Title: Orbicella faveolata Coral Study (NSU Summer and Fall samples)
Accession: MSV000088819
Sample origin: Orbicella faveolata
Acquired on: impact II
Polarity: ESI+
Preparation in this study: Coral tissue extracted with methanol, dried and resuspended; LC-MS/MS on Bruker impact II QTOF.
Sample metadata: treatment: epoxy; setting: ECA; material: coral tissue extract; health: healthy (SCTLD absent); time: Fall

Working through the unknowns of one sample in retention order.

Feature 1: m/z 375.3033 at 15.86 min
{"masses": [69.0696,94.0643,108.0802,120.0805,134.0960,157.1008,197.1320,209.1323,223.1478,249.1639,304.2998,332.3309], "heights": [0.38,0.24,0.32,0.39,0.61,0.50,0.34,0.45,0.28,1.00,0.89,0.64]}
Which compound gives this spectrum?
Small ions: 157.1008 C12H13+, 134.0960 C9H12N+, 120.0805 C8H10N+, 108.0802 C7H10N+, 69.0696 C5H9+. Commonly read as 120.0805 (phenylalanine immonium), though other structures fit.

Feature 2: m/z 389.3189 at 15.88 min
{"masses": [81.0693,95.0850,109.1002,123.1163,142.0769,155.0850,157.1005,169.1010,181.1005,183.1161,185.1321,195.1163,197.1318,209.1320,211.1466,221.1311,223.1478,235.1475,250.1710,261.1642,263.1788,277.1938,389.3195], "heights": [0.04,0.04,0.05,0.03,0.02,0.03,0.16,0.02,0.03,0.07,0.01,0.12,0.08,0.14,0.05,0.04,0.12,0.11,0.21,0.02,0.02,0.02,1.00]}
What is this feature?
Tentative composition C29H41+. This ion alone may not settle the call.
Peaks:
  81.0693 = C6H9+
  95.0850 = C7H11+
  109.1002 = C8H13+
  123.1163 = C9H15+
  155.0850 = C12H11+
  157.1005 = C12H13+
  169.1010 = C13H13+
  181.1005 = C14H13+
  183.1161 = C14H15+
  185.1321 = C14H17+
  195.1163 = C15H15+
  197.1318 = C15H17+
  209.1320 = C16H17+
  221.1311 = C17H17+
  223.1478 = C17H19+
  235.1475 = C18H19+
  250.1710 = C19H22+•
  263.1788 = C20H23+
  277.1938 = C21H25+
  389.3195 = C29H41+ (precursor)

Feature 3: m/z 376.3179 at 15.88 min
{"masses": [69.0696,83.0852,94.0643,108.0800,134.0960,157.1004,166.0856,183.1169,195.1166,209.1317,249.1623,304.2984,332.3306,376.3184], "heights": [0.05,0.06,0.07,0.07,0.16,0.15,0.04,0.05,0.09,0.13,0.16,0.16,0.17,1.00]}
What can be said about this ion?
Small ions: 157.1004 C12H13+, 134.0960 C9H12N+, 108.0800 C7H10N+, 83.0852 C6H11+, 69.0696 C5H9+.

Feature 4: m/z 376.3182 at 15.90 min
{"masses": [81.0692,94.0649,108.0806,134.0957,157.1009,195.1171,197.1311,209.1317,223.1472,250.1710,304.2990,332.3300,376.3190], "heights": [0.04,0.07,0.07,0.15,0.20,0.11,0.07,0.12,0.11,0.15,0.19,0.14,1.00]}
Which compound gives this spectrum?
Small ions: 157.1009 C12H13+, 134.0957 C9H12N+, 108.0806 C7H10N+, 94.0649 C6H8N+, 81.0692 C6H9+.

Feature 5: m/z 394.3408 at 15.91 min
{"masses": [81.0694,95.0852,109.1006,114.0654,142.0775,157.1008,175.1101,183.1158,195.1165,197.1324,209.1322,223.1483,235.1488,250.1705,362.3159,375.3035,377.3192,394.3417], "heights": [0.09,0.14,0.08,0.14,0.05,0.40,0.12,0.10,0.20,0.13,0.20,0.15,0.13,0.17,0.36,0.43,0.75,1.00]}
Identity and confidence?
Losses from the precursor: CH4O to 362.3159. Small ions: 157.1008 C12H13+, 114.0654 C4H8N3O+, 109.1006 C8H13+, 95.0852 C7H11+, 81.0694 C6H9+.

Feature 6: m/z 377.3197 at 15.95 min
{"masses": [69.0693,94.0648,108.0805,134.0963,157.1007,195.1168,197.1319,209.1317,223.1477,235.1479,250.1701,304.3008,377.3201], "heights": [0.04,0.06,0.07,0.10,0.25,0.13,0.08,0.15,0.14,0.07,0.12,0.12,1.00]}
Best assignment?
Tentative composition C28H41+.
Peaks:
  69.0693 = C5H9+
  157.1007 = C12H13+
  195.1168 = C15H15+
  197.1319 = C15H17+
  209.1317 = C16H17+
  223.1477 = C17H19+
  235.1479 = C18H19+
  250.1701 = C19H22+•
  377.3201 = C28H41+ (precursor)
Structure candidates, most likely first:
  0.21 Cc1c2c(cc3c1CCC1(C)C3CCC1C(C)C=CC(C)C(C)C)CCC=C2 as [M+H]+
  0.04 Cc1c2c(cc3c1CCC1(C)C(C(C)CCC(C)C(C)C)CC(O)C31O)CCCC2 as [M+H-2H2O]+
  0.03 Cc1c2c(cc3c1C(O)CC1(C)C3CCC1C(C)CCC(C)C(C)C)CCC(O)C2 as [M+H-2H2O]+ (in silico)
  0.72 other

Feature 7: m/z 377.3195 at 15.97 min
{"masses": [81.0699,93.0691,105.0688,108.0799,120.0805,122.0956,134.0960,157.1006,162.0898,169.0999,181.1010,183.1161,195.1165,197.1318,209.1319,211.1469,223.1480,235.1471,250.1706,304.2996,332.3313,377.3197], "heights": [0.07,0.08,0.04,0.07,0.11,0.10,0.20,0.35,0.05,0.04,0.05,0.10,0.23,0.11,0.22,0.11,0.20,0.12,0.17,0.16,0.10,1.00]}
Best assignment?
Tentative formulas, best first: C28H41+ (64% of fragment height). If C28H41+: main product ions: 235.1471 C18H19+, 223.1480 C17H19+, 211.1469 C16H19+, 209.1319 C16H17+, 197.1318 C15H17+, 195.1165 C15H15+, 183.1161 C14H15+, 181.1010 C14H13+, 169.0999 C13H13+, 157.1006 C12H13+, 105.0688 C8H9+, 93.0691 C7H9+, 81.0699 C6H9+.

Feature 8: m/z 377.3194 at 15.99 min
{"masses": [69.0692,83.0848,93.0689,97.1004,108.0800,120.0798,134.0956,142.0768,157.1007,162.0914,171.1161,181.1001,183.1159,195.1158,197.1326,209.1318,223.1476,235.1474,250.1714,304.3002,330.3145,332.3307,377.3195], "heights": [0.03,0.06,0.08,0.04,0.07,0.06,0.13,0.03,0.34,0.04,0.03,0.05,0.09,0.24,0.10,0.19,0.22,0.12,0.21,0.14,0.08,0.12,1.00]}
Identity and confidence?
Tentative formulas, best first: C28H41+ (58% of fragment height). If C28H41+: fragment formulas: 235.1474 C18H19+, 223.1476 C17H19+, 209.1318 C16H17+, 197.1326 C15H17+, 195.1158 C15H15+, 183.1159 C14H15+, 181.1001 C14H13+, 171.1161 C13H15+, 157.1007 C12H13+, 97.1004 C7H13+, 93.0689 C7H9+, 83.0848 C6H11+, 69.0692 C5H9+.

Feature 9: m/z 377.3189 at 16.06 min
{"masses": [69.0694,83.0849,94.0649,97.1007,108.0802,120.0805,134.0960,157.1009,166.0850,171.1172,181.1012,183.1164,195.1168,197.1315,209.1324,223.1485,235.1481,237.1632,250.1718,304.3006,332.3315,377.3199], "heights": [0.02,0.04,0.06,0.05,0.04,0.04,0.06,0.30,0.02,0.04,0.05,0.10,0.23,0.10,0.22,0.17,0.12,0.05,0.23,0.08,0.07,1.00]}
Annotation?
Tentative formulas, best first: C28H41+ (66% of fragment height). If C28H41+: fragment formulas: 237.1632 C18H21+, 235.1481 C18H19+, 223.1485 C17H19+, 209.1324 C16H17+, 197.1315 C15H17+, 195.1168 C15H15+, 183.1164 C14H15+, 181.1012 C14H13+, 171.1172 C13H15+, 157.1009 C12H13+, 97.1007 C7H13+, 83.0849 C6H11+, 69.0694 C5H9+.

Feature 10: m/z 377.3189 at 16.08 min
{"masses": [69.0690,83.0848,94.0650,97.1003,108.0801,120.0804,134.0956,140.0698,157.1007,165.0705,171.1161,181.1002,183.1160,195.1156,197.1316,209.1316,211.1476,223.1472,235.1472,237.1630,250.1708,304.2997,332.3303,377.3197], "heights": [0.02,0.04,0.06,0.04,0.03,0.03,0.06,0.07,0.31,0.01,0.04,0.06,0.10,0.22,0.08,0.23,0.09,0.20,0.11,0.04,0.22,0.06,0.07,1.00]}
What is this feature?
Tentative composition C28H41+.
Peaks:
  69.0690 = C5H9+
  83.0848 = C6H11+
  97.1003 = C7H13+
  157.1007 = C12H13+
  171.1161 = C13H15+
  181.1002 = C14H13+
  183.1160 = C14H15+
  195.1156 = C15H15+
  197.1316 = C15H17+
  209.1316 = C16H17+
  211.1476 = C16H19+
  223.1472 = C17H19+
  235.1472 = C18H19+
  237.1630 = C18H21+
  250.1708 = C19H22+•
  377.3197 = C28H41+ (precursor)
Structure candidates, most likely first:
  0.21 Cc1c2c(cc3c1CCC1(C)C3CCC1C(C)C=CC(C)C(C)C)CCC=C2 as [M+H]+
  0.04 Cc1c2c(cc3c1CCC1(C)C(C(C)CCC(C)C(C)C)CC(O)C31O)CCCC2 as [M+H-2H2O]+
  0.03 Cc1c2c(cc3c1C(O)CC1(C)C3CCC1C(C)CCC(C)C(C)C)CCC(O)C2 as [M+H-2H2O]+ (in silico)
  0.72 other

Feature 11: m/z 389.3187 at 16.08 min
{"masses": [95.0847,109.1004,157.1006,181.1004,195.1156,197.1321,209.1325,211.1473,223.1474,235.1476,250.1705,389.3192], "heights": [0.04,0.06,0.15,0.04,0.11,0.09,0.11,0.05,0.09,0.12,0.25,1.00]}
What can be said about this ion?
Tentative composition C29H41+. May be an in-source fragment.
Peaks:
  95.0847 = C7H11+
  109.1004 = C8H13+
  157.1006 = C12H13+
  181.1004 = C14H13+
  195.1156 = C15H15+
  197.1321 = C15H17+
  209.1325 = C16H17+
  211.1473 = C16H19+
  223.1474 = C17H19+
  235.1476 = C18H19+
  250.1705 = C19H22+•
  389.3192 = C29H41+ (precursor)

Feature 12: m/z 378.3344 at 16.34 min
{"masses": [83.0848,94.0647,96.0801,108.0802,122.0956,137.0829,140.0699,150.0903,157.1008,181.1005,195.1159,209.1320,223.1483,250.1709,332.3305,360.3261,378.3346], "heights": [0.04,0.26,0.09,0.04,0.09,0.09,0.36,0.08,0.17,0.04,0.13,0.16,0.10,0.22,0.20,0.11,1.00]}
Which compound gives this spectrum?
Tentative composition C24H44NO2+. A better scan would help confirm this.
Peaks:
  83.0848 = C6H11+
  94.0647 = C6H8N+
  96.0801 = C6H10N+
  108.0802 = C7H10N+
  122.0956 = C8H12N+
  137.0829 = C8H11NO+•
  140.0699 = C7H10NO2+
  150.0903 = C9H12NO+
  157.1008 = C12H13+
  332.3305 = C23H42N+
  360.3261 = C24H42NO+
  378.3346 = C24H44NO2+ (precursor)

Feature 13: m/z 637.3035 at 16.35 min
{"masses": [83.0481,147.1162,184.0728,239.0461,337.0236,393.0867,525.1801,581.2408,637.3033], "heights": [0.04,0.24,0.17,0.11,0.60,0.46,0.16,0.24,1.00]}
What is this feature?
Tentatively CC(C)(C)c1ccc(OP2(=O)OCC3(CO2)COP(=O)(Oc2ccc(C(C)(C)C)cc2C(C)(C)C)OC3)c(C(C)(C)C)c1 (C33H50O8P2, [M+H]+).
Peaks:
  83.0481 = C5H7O+
  147.1162 = C11H15+
  184.0728 = C9H12O4+•
  239.0461 = C11H12O4P+
  337.0236 = C11H15O8P2+
  525.1801 = C25H35O8P2+
  581.2408 = C29H43O8P2+
  637.3033 = C33H51O8P2+ (precursor)
Structure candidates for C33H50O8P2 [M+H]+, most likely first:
  0.63 CC(C)(C)c1ccc(OP2(=O)OCC3(CO2)COP(=O)(Oc2ccc(C(C)(C)C)cc2C(C)(C)C)OC3)c(C(C)(C)C)c1
  0.37 other

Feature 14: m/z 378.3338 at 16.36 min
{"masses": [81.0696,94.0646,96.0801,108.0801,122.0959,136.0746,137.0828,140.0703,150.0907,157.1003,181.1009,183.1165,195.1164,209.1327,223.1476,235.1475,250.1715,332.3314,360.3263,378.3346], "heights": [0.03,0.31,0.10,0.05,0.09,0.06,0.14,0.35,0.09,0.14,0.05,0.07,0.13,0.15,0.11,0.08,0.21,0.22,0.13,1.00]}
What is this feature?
Small ions: 157.1003 C12H13+, 150.0907 C9H12NO+, 140.0703 C7H10NO2+, 122.0959 C8H12N+, 108.0801 C7H10N+, 96.0801 C6H10N+, 94.0646 C6H8N+, 81.0696 C6H9+.

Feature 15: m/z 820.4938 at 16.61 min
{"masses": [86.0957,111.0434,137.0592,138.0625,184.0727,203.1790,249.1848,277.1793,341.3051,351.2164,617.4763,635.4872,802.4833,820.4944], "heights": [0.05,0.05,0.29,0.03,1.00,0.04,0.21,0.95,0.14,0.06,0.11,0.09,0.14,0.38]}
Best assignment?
Losses from the precursor: H2O to 802.4833. Small ions: 111.0434 C6H7O2+.

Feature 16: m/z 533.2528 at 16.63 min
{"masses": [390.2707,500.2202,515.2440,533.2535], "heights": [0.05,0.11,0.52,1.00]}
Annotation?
Likely formula C33H32N4O3 ([M+H]+, ion C33H33N4O3+). Likely class: Tetrapyrroles and derivatives. A better scan would help confirm this.
Peaks:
  500.2202 = C32H28N4O2+•
  515.2440 = C33H31N4O2+
  533.2535 = C33H33N4O3+ (precursor)

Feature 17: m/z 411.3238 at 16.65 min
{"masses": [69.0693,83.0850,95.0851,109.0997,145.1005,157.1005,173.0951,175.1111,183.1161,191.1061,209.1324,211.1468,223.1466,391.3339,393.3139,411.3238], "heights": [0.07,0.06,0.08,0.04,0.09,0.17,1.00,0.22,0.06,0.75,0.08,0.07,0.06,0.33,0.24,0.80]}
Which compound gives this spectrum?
The ion is C28H43O2+.
Peaks:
  69.0693 = C5H9+
  83.0850 = C6H11+
  95.0851 = C7H11+
  145.1005 = C11H13+
  157.1005 = C12H13+
  173.0951 = C12H13O+
  175.1111 = C12H15O+
  183.1161 = C14H15+
  191.1061 = C12H15O2+
  209.1324 = C16H17+
  211.1468 = C16H19+
  223.1466 = C17H19+
  393.3139 = C28H41O+
  411.3238 = C28H43O2+ (precursor)
Structure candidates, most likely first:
  0.26 Ergosterol peroxide, CC(C)C(C)C=CC(C)C1CCC2C1(C)CCC1C23C=CC2(CC(O)CCC12C)OO3 as [M+H-H2O]+
  0.12 C=C(CCC(C)C1CCC2C3=C(CCC21C)C1(C)CCC(O)CC1=CC3=O)C(C)C as [M+H]+ (in silico)
  0.62 other

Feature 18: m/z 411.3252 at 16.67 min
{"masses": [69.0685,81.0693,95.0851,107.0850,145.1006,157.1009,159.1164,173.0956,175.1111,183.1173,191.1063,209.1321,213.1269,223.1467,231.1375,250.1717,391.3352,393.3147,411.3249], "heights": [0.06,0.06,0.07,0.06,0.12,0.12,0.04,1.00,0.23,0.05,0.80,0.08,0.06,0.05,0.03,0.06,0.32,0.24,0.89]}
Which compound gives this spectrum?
The ion is C28H43O2+.
Peaks:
  81.0693 = C6H9+
  95.0851 = C7H11+
  107.0850 = C8H11+
  145.1006 = C11H13+
  157.1009 = C12H13+
  159.1164 = C12H15+
  173.0956 = C12H13O+
  175.1111 = C12H15O+
  183.1173 = C14H15+
  191.1063 = C12H15O2+
  209.1321 = C16H17+
  213.1269 = C15H17O+
  223.1467 = C17H19+
  393.3147 = C28H41O+
  411.3249 = C28H43O2+ (precursor)
Structure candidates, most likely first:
  0.26 Ergosterol peroxide, CC(C)C(C)C=CC(C)C1CCC2C1(C)CCC1C23C=CC2(CC(O)CCC12C)OO3 as [M+H-H2O]+
  0.12 C=C(CCC(C)C1CCC2C3=C(CCC21C)C1(C)CCC(O)CC1=CC3=O)C(C)C as [M+H]+ (in silico)
  0.62 other

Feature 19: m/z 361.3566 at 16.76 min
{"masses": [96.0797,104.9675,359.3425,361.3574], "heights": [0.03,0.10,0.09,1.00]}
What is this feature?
Tentative composition C24H45N2+.
